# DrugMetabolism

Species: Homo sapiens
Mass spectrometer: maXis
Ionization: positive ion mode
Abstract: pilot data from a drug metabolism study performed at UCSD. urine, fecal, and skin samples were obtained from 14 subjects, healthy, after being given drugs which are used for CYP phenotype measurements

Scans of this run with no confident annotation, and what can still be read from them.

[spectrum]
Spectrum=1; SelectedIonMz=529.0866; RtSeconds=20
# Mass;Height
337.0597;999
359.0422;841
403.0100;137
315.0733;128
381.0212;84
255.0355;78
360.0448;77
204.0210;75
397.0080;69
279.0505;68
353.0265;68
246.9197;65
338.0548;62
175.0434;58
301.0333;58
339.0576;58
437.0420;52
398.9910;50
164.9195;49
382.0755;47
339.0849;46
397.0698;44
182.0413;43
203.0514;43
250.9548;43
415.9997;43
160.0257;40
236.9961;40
Ranked ion formulas (unconfirmed): C18H27O14P2+ 0.09.

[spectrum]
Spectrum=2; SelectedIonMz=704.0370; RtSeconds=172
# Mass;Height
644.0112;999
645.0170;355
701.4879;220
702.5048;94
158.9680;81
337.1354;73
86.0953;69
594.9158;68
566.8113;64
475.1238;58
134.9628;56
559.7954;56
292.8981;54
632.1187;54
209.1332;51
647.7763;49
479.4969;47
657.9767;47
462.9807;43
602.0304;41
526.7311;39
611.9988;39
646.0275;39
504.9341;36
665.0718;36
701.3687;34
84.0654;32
Neutral losses: C2H4O2 to 644.0112. Low-mass fragments fit 86.0953 C5H12N+.

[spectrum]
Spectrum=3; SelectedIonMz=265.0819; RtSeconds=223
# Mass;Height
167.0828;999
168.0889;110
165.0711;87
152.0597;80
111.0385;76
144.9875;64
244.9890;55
Ranked ion formulas (unconfirmed): C10H12F3N2O3+ 0.11.

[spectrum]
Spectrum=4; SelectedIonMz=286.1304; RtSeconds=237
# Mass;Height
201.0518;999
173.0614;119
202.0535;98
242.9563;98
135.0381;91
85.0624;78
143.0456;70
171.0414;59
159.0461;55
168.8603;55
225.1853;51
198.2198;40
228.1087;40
No annotation.

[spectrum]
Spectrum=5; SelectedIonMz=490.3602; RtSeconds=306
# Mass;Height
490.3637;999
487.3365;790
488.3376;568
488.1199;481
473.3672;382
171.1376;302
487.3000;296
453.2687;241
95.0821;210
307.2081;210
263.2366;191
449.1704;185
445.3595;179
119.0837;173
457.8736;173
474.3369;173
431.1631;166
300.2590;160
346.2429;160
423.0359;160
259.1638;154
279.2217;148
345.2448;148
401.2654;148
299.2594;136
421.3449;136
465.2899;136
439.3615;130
Tentative composition C30H49O5+. What was isolated is the M+1 isotope of that ion.

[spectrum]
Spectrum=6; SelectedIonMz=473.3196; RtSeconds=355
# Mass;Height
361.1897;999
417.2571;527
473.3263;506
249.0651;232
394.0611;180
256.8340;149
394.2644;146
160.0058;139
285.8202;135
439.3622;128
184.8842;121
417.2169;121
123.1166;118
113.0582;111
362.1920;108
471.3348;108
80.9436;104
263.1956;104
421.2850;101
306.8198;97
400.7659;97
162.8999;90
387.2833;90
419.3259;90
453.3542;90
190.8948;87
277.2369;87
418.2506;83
Neutral losses: C4H8 to 417.2571. Low-mass fragments fit 123.1166 C9H15+.
